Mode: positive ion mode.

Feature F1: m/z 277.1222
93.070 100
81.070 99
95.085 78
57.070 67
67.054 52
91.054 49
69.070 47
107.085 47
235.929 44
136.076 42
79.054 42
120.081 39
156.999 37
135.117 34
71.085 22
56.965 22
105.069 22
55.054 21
Fragments with one fitting formula: 135.117 C10H15+, 120.081 C8H10N+, 107.085 C8H11+, 105.069 C8H9+, 95.085 C7H11+, 93.070 C7H9+, 91.054 C7H7+, 81.070 C6H9+, 79.054 C6H7+, 71.085 C5H11+, 69.070 C5H9+, 67.054 C5H7+, 57.070 C4H9+, 55.054 C4H7+. Often a marker: 120.081 (phenylalanine immonium), 91.054 (benzyl or tropylium); isomers are possible. tR 344 s.

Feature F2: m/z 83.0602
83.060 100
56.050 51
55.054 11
C4H7N2+; most likely C4H6N2 as [M+H]+. No structure assigned. This scan alone may not settle the call. Estimated probability 0.92. tR 345 s.
Chance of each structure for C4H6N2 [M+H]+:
Fomepizole, Cc1cn[nH]c1, p=0.33
4-methylimidazole, Cc1cnc[nH]1, p=0.07
2-Methylimidazole, Cc1ncc[nH]1, p=0.07
not listed, p=0.53
Annotated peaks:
83.060 C4H7N2+ precursor
56.050 C3H6N+

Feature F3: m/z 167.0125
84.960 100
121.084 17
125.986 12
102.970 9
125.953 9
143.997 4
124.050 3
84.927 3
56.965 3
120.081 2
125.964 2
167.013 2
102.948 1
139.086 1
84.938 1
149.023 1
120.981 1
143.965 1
Reads as inorganic or metal-containing ion. Estimated probability 0.80. tR 345 s.

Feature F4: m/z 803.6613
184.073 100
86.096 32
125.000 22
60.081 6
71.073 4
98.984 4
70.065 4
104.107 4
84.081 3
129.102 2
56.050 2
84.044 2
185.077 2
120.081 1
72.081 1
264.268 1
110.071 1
Fragments with one fitting formula: 86.096 C5H12N+, 60.081 C3H10N+. tR 346 s.

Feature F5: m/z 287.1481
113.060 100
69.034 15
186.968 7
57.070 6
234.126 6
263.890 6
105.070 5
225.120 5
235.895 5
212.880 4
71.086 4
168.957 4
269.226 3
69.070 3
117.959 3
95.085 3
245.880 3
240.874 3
Tentatively C=C(C)C(=O)OCCOCCOCCOC(=O)C(=C)C (C14H22O6, [M+H]+). Estimated probability 0.60. tR 347 s.
Chance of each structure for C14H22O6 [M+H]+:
C=C(C)C(=O)OCCOCCOCCOC(=O)C(=C)C, p=0.60
not listed, p=0.40
Annotated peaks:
113.060 C6H9O2+
105.070 C8H9+
71.086 C5H11+
69.034 C4H5O+
57.070 C4H9+

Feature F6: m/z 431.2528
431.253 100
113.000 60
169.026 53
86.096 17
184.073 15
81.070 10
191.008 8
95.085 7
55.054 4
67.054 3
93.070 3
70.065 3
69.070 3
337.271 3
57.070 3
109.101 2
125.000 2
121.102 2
Fragments with one fitting formula: 95.085 C7H11+, 93.070 C7H9+, 86.096 C5H12N+, 81.070 C6H9+, 67.054 C5H7+, 55.054 C4H7+. tR 348 s.

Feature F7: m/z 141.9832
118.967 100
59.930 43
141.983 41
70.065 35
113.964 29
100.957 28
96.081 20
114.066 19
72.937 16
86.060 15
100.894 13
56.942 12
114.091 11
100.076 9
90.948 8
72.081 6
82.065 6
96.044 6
Reads as inorganic or metal-containing ion. This scan alone may not settle the call. Estimated probability 0.78. tR 349 s.

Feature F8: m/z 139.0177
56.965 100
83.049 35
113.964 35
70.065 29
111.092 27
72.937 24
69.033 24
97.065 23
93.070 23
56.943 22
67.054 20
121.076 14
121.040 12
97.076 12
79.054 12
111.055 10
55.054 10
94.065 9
Reads as inorganic or metal-containing ion. This scan alone may not settle the call. Estimated probability 0.78. tR 349 s.

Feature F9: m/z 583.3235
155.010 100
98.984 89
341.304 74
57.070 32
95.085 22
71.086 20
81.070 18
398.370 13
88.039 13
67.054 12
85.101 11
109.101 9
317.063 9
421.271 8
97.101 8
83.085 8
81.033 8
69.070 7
Likely the lipid LPI 18:0 (C27H53O12P, [M+H-H2O]+). Estimated probability 0.85. tR 350 s.
Annotated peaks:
421.271 C21H42O6P+
341.304 C21H41O3+
317.063 C9H18O10P+
155.010 C3H8O5P+
109.101 C8H13+
98.984 H4O4P+
97.101 C7H13+
95.085 C7H11+
85.101 C6H13+
83.085 C6H11+
81.070 C6H9+
81.033 C5H5O+
71.086 C5H11+
69.070 C5H9+
67.054 C5H7+
57.070 C4H9+

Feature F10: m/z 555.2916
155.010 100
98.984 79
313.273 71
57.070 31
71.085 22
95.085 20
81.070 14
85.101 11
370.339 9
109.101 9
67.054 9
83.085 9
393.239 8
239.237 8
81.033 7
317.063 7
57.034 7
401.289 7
Likely the lipid LPI 16:0 (C25H49O12P, [M+H-H2O]+). Estimated probability 0.90. tR 350 s.
Annotated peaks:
401.289 C22H41O6+
393.239 C19H38O6P+
317.063 C9H18O10P+
313.273 C19H37O3+
239.237 C16H31O+
155.010 C3H8O5P+
109.101 C8H13+
98.984 H4O4P+
95.085 C7H11+
85.101 C6H13+
83.085 C6H11+
81.070 C6H9+
81.033 C5H5O+
71.085 C5H11+
67.054 C5H7+
57.070 C4H9+
57.034 C3H5O+

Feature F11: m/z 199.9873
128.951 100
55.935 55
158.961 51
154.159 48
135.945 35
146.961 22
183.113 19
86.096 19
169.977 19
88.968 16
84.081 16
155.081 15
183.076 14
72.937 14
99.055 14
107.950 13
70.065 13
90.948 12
Reads as inorganic or metal-containing ion. Estimated probability 0.80. tR 351 s.

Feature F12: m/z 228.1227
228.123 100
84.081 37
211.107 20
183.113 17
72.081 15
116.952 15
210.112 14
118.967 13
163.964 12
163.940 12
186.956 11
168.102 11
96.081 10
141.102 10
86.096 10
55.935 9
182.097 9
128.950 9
Tentative composition C11H18NO4+. Another ion of the same compound would help confirm this. tR 352 s.

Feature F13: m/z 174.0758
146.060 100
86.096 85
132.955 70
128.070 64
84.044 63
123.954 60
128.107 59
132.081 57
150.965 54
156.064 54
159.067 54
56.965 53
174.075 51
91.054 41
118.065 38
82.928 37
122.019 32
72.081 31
Tentative composition C7H12NO4+. tR 352 s.

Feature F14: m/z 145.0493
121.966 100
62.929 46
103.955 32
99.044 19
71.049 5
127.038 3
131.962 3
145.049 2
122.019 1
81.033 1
Ion formula C6H9O4+; adduct and structure open. Much of the strong signal is not assigned to this ion. tR 353 s.

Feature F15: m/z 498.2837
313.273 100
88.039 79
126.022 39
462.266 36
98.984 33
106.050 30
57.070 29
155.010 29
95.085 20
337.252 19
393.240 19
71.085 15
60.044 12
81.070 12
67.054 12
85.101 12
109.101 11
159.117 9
Fragments with one fitting formula: 159.117 C12H15+, 109.101 C8H13+, 106.050 C3H8NO3+, 95.085 C7H11+, 88.039 C3H6NO2+, 85.101 C6H13+, 81.070 C6H9+, 71.085 C5H11+, 67.054 C5H7+, 60.044 C2H6NO+, 57.070 C4H9+. tR 353 s.

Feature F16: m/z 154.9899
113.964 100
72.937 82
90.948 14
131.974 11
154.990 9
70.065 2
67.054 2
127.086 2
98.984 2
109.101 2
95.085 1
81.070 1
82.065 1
Reads as inorganic or metal-containing ion. Estimated probability 0.80. tR 354 s.

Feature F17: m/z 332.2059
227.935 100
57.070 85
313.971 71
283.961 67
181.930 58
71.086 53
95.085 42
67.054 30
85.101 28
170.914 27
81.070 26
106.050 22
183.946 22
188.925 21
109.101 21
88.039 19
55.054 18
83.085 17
Tentative composition C16H30NO6+. This scan alone may not settle the call. Much of the strong signal is not assigned to this ion. tR 355 s.

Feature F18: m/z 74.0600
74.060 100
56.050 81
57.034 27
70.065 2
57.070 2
Ion formula C3H8NO+; adduct and structure open. May be an in-source fragment. Estimated probability 1.00. tR 357 s.
Annotated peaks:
74.060 C3H8NO+ precursor
57.034 C3H5O+
56.050 C3H6N+

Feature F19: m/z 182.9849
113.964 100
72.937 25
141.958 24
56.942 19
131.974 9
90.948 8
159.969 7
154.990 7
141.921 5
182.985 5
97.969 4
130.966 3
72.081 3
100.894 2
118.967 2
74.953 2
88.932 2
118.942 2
Reads as inorganic or metal-containing ion. Estimated probability 0.80. tR 357 s.

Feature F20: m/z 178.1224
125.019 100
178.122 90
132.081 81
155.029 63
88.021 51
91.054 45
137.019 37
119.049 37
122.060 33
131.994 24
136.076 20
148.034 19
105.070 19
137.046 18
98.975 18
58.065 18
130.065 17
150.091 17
Tentative composition C11H16NO+. tR 357 s.

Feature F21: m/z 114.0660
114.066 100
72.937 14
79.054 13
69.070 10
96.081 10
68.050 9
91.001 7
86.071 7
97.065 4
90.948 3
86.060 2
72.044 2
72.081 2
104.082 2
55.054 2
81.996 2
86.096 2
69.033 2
Ion formula C4H8N3O+; adduct and structure open. This scan alone may not settle the call. tR 358 s.

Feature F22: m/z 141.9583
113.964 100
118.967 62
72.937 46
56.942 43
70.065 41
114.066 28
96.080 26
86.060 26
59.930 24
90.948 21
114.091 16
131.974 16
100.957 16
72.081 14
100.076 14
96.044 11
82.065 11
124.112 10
Reads as inorganic or metal-containing ion. Estimated probability 0.80. tR 359 s.

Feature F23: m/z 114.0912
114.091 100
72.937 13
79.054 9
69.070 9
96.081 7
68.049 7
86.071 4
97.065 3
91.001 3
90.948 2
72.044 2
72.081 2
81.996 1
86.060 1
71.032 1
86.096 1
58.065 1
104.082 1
Ion formula C6H12NO+; adduct and structure open. May be an in-source fragment. Estimated probability 1.00. tR 360 s.
Annotated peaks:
114.091 C6H12NO+ precursor
97.065 C6H9O+
96.081 C6H10N+
86.096 C5H12N+
86.060 C4H8NO+
79.054 C6H7+
72.081 C4H10N+
72.044 C3H6NO+
69.070 C5H9+
68.049 C4H6N+
58.065 C3H8N+

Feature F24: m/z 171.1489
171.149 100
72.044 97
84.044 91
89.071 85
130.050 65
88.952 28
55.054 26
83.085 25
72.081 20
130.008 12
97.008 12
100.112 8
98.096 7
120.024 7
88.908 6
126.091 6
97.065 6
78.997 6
Tentatively 3-Cyclohexyl-1,1-dimethylurea, CN(C)C(=O)NC1CCCCC1 or a related isomer (C9H18N2O, [M+H]+). Estimated probability 0.51. tR 360 s.
Chance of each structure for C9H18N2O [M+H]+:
3-Cyclohexyl-1,1-dimethylurea, CN(C)C(=O)NC1CCCCC1, p=0.40
not listed, p=0.60
Annotated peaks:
171.149 C9H19N2O+ precursor
126.091 C7H12NO+
100.112 C6H14N+
98.096 C6H12N+
97.065 C6H9O+
89.071 C3H9N2O+
84.044 C4H6NO+
83.085 C6H11+
72.081 C4H10N+
72.044 C3H6NO+
55.054 C4H7+

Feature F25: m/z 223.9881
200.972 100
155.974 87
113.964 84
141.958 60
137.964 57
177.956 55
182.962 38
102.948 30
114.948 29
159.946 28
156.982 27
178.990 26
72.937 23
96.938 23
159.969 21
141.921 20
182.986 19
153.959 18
Reads as inorganic or metal-containing ion. Estimated probability 0.80. tR 361 s.

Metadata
Source: Mus musculus
MS platform: Q Exactive
Sample metadata: time: 89 days; method: C8 reverse phase, positive ESI, Q Exactive Plus, ddMS2; material: stomach tissue; stomach position: left; health: uninfected
Study: Mice GIMap Stomach Positive
